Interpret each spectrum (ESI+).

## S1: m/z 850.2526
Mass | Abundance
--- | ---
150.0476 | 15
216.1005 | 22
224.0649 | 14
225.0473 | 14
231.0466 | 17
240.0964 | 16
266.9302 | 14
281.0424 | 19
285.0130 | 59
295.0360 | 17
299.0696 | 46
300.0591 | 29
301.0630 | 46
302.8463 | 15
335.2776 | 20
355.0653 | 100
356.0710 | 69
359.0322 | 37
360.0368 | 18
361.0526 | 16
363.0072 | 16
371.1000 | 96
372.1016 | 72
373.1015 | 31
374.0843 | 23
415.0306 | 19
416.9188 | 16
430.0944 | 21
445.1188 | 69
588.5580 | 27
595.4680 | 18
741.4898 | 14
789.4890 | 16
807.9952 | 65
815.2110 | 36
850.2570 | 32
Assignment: Reads as siloxane background ion. A better scan would help confirm this. Eluted at 13.2 min.

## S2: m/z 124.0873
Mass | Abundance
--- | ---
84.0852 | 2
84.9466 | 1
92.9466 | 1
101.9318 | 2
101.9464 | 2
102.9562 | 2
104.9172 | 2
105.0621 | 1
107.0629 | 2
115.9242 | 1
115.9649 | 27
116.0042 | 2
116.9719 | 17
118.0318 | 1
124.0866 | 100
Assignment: Best ion formula, uncertain: C6H10N3+. Eluted at 14.6 min.

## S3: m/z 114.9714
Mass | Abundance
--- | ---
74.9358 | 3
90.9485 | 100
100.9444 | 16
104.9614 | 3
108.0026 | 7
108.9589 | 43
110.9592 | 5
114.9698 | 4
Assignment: Reads as inorganic or metal-containing ion. Eluted at 15.0 min.

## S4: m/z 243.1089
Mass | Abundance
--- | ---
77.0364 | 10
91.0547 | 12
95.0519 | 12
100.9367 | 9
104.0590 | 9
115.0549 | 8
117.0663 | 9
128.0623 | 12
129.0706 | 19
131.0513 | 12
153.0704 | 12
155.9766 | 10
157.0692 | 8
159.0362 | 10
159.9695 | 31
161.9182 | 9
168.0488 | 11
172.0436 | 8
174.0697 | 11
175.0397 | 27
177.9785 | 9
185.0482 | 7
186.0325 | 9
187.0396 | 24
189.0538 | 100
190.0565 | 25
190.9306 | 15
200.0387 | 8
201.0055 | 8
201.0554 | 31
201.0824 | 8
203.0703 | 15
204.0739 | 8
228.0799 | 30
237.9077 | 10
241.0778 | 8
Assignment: Fragments with one fitting formula: 117.0663 C4H9N2O2+. Eluted at 15.0 min.

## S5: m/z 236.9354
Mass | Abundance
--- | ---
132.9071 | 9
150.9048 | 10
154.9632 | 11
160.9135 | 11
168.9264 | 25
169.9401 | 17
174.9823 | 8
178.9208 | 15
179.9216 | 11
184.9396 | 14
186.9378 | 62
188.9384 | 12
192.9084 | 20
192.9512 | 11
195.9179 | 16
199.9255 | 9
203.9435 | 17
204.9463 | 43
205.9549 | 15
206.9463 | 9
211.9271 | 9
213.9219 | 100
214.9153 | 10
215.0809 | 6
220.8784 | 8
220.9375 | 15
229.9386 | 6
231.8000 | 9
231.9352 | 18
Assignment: Reads as inorganic or metal-containing ion. Eluted at 15.0 min.

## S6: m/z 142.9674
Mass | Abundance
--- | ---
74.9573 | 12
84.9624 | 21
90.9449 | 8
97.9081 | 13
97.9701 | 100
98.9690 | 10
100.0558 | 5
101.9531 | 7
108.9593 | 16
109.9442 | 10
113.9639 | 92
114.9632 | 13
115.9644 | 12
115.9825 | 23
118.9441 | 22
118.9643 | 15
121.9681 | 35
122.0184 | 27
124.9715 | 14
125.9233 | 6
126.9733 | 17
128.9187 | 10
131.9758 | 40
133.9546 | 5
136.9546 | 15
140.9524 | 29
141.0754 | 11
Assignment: Reads as inorganic or metal-containing ion. Eluted at 15.0 min.

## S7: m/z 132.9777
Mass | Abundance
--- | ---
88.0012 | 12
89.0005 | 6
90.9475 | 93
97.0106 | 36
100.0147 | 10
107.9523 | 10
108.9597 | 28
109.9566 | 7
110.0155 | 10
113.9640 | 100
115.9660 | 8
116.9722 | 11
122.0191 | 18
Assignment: Reads as inorganic or metal-containing ion. Eluted at 15.0 min.

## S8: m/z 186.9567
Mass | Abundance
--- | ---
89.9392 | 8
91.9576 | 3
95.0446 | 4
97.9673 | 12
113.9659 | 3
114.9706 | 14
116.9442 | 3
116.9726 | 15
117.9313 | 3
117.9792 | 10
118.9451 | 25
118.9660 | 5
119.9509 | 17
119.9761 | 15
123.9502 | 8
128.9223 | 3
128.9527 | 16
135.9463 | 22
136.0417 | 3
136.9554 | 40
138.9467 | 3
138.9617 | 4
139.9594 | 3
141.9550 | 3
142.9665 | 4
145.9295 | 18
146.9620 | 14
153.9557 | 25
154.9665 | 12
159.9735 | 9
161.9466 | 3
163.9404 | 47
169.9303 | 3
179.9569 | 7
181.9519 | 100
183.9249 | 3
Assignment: Reads as inorganic or metal-containing ion. Eluted at 15.0 min.

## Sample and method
Source: Citrus sinensis
Instrument: maXis 4G
Preparation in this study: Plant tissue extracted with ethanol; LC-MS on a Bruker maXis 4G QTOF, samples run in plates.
Run details: material: Roots; genotype: rootstock: Swingle; strain: Hamlin; hlb disease rating: 3
Study: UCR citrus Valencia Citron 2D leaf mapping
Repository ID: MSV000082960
